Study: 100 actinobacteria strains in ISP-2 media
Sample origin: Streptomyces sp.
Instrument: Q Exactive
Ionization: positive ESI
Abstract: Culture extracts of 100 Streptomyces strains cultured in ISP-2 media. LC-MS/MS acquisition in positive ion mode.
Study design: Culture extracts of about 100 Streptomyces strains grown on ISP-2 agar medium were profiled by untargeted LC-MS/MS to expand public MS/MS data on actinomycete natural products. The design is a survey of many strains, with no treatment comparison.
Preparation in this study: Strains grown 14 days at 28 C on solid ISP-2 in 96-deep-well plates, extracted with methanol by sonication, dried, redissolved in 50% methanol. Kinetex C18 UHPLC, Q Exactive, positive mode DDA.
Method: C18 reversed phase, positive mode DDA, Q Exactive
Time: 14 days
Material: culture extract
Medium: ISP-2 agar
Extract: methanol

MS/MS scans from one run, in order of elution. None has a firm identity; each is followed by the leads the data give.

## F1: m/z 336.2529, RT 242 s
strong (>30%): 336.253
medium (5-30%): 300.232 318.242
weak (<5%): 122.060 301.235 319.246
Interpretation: Best ion formula, uncertain: C18H35NNaO3+. Another ion of the same compound would help confirm this.

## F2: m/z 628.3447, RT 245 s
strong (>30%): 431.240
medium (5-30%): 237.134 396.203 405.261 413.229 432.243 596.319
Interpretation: Best ion formula, uncertain: C31H46N7O7+. A better scan would help confirm this.
Annotated peaks: m/z 431.240 C21H31N6O4+; m/z 596.319 C30H42N7O6+ loss of CH4O

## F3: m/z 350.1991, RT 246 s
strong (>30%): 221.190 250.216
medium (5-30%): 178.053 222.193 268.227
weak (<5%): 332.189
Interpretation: Tentative formulas, best first: C16H32NO5S+, score 0.42.

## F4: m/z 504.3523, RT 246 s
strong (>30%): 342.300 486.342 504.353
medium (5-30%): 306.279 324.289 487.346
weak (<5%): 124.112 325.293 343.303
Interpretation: Ion C26H50NO8+, likely [M+H]+ of C26H49NO8; structure open.
Annotated peaks: m/z 124.112 C8H14N+; m/z 306.279 C20H36NO+; m/z 324.289 C20H38NO2+; m/z 342.300 C20H40NO3+; m/z 486.342 C26H48NO7+ loss of H2O; m/z 504.353 precursor

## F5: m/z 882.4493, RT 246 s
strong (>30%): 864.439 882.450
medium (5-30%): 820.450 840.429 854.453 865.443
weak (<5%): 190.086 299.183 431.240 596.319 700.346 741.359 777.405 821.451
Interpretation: Precursor loses H2O to 864.439, CO to 854.453.

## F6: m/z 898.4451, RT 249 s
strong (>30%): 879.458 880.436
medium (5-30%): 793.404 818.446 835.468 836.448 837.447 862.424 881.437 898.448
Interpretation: Precursor loses H2O to 880.436, 2 H2O to 862.424.

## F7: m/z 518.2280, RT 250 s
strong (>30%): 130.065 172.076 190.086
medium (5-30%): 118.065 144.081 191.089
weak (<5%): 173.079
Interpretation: Small ions: 144.081 C10H10N+, 130.065 C9H8N+, 118.065 C8H8N+. Often a marker: 130.065 (indole methylene); isomers are possible. Tentative formulas, best first: C29H32N3O6+, score 0.11.

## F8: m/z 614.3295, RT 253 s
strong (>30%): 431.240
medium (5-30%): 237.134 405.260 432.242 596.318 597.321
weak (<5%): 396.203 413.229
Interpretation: Best ion formula, uncertain: C30H44N7O7+.
Annotated peaks: m/z 431.240 C21H31N6O4+; m/z 596.318 C30H42N7O6+ loss of H2O

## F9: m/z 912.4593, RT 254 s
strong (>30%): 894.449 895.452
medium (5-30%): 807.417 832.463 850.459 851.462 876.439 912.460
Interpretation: Precursor loses H2O to 894.449, 2 H2O to 876.439.

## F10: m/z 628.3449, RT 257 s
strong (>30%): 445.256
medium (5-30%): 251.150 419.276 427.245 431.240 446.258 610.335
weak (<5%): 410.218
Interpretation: Best ion formula, uncertain: C31H46N7O7+.
Annotated peaks: m/z 431.240 C21H31N6O4+; m/z 445.256 C22H33N6O4+; m/z 610.335 C31H44N7O6+ loss of H2O

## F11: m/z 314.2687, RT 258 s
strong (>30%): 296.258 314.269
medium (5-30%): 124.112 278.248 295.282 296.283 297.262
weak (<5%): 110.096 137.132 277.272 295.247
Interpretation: Ion C18H36NO3+, likely [M+H]+ of C18H35NO3; structure open.
Annotated peaks: m/z 110.096 C7H12N+; m/z 124.112 C8H14N+; m/z 137.132 C10H17+; m/z 278.248 C18H32NO+ loss of 2 H2O; m/z 296.258 C18H34NO2+ loss of H2O; m/z 314.269 precursor

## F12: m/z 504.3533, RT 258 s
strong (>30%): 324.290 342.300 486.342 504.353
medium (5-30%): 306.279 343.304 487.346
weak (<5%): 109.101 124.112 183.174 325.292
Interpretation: Ion C26H50NO8+, likely [M+H]+ of C26H49NO8; structure open.
Annotated peaks: m/z 109.101 C8H13+; m/z 124.112 C8H14N+; m/z 183.174 C12H23O+; m/z 306.279 C20H36NO+; m/z 324.290 C20H38NO2+; m/z 342.300 C20H40NO3+; m/z 486.342 C26H48NO7+ loss of H2O; m/z 504.353 precursor

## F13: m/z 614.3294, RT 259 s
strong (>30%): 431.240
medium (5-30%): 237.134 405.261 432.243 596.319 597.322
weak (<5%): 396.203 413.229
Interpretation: Best ion formula, uncertain: C30H44N7O7+.
Annotated peaks: m/z 431.240 C21H31N6O4+; m/z 596.319 C30H42N7O6+ loss of H2O

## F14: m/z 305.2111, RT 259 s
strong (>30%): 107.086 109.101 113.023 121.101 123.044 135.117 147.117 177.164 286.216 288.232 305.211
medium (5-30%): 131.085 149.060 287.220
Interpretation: Small ions: 147.117 C11H15+, 135.117 C10H15+, 131.085 C10H11+, 121.101 C9H13+, 113.023 C5H5O3+, 109.101 C8H13+, 107.086 C8H11+.

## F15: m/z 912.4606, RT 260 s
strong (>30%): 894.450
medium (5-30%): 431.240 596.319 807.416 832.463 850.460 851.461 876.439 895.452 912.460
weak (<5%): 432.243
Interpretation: Precursor loses H2O to 894.450, 2 H2O to 876.439.

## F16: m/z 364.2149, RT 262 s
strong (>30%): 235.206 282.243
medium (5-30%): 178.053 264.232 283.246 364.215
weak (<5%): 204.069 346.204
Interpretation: Tentative formulas, best first: C17H34NO5S+, score 0.87. Top candidate: [M+H]+ of C17H33NO5S. Assuming C17H34NO5S+: main product ions: 346.204 C17H32NO4S+, 282.243 C17H32NO2+, 264.232 C17H30NO+, 235.206 C16H27O+, 204.069 C8H14NO3S+, 178.053 C6H12NO3S+.

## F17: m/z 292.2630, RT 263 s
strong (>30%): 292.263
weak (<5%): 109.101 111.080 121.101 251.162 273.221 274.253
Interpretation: Best ion formula, uncertain: C19H34NO+.
Annotated peaks: m/z 109.101 C8H13+; m/z 111.080 C7H11O+; m/z 121.101 C9H13+; m/z 274.253 C19H32N+ loss of H2O; m/z 292.263 precursor
Candidates for C19H33NO [M+H]+, with the chance of each: 0.10 CC12CCC3C(CCC4CC(O)CCC43C)C1CCNC2; 0.90 none of these

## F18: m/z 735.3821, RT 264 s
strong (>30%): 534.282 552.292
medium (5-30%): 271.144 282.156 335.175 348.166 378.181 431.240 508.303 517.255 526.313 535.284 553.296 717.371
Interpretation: Precursor loses H2O to 717.371. Tentative formulas, best first: C36H55N4O12+, score 0.14.

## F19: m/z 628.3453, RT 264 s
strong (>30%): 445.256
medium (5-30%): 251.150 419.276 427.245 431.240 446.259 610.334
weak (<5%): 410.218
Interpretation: Best ion formula, uncertain: C31H46N7O7+.
Annotated peaks: m/z 431.240 C21H31N6O4+; m/z 445.256 C22H33N6O4+; m/z 610.334 C31H44N7O6+ loss of H2O

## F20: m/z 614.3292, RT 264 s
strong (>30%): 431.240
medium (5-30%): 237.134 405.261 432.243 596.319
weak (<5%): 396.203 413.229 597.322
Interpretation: Best ion formula, uncertain: C30H44N7O7+.
Annotated peaks: m/z 431.240 C21H31N6O4+; m/z 596.319 C30H42N7O6+ loss of H2O

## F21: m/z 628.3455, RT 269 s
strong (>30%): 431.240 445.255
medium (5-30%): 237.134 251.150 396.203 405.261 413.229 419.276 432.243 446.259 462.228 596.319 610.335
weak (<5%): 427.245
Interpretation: Best ion formula, uncertain: C31H46N7O7+. A better scan would help confirm this.
Annotated peaks: m/z 431.240 C21H31N6O4+; m/z 445.255 C22H33N6O4+; m/z 596.319 C30H42N7O6+ loss of CH4O; m/z 610.335 C31H44N7O6+ loss of H2O

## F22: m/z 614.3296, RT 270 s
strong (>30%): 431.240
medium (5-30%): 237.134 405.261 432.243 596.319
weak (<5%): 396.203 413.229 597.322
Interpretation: Best ion formula, uncertain: C30H44N7O7+.
Annotated peaks: m/z 431.240 C21H31N6O4+; m/z 596.319 C30H42N7O6+ loss of H2O

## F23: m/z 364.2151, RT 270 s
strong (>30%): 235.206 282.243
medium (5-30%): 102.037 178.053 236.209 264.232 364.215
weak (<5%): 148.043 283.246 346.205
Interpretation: Tentative formulas, best first: C17H34NO5S+, score 0.87. Top candidate: [M+H]+ of C17H33NO5S. Assuming C17H34NO5S+: main product ions: 346.205 C17H32NO4S+, 282.243 C17H32NO2+, 264.232 C17H30NO+, 235.206 C16H27O+, 178.053 C6H12NO3S+, 148.043 C5H10NO2S+, 102.037 C4H8NS+.

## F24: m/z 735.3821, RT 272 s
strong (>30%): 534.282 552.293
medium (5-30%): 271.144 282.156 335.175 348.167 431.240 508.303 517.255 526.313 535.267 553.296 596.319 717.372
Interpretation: Precursor loses H2O to 717.372. Tentative formulas, best first: C36H55N4O12+, score 0.12.

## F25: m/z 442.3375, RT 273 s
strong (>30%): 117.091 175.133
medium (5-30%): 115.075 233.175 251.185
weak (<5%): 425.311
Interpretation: [M+NH4]+ of C21H44O8, probably PPG (7), CC(O)COC(C)COC(C)COC(C)COC(C)COC(C)COC(C)CO.
Annotated peaks: m/z 115.075 C6H11O2+; m/z 117.091 C6H13O2+; m/z 175.133 C9H19O3+; m/z 233.175 C12H25O4+; m/z 251.185 C12H27O5+; m/z 425.311 C21H45O8+ loss of NH3
Candidates for C21H44O8 [M+NH4]+, with the chance of each: 0.76 PPG (7), CC(O)COC(C)COC(C)COC(C)COC(C)COC(C)COC(C)CO; 0.04 CC(O)COCC(C)OCC(C)OCC(C)OCC(C)OCC(C)OCC(C)O; 0.20 none of these

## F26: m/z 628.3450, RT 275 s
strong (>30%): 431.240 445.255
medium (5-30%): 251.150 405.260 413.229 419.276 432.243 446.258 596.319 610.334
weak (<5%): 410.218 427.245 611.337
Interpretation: Best ion formula, uncertain: C31H46N7O7+. Likely class: Carboxylic acids and derivatives.
Annotated peaks: m/z 431.240 C21H31N6O4+; m/z 445.255 C22H33N6O4+; m/z 596.319 C30H42N7O6+ loss of CH4O; m/z 610.334 C31H44N7O6+ loss of H2O

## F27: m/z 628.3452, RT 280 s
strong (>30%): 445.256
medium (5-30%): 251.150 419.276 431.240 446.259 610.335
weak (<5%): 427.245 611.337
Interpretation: Best ion formula, uncertain: C31H46N7O7+. Likely class: Carboxylic acids and derivatives.
Annotated peaks: m/z 431.240 C21H31N6O4+; m/z 445.256 C22H33N6O4+; m/z 610.335 C31H44N7O6+ loss of H2O

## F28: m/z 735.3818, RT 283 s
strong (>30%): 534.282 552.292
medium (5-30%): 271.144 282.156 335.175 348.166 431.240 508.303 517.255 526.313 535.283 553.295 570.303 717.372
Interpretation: Precursor loses H2O to 717.372. Tentative formulas, best first: C36H55N4O12+, score 0.29.

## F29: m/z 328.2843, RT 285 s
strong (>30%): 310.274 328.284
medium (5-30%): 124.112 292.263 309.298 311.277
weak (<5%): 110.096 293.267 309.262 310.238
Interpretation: Ion C19H38NO3+, likely [M+H]+ of C19H37NO3; structure open.
Annotated peaks: m/z 110.096 C7H12N+; m/z 124.112 C8H14N+; m/z 292.263 C19H34NO+ loss of 2 H2O; m/z 310.274 C19H36NO2+ loss of H2O; m/z 328.284 precursor
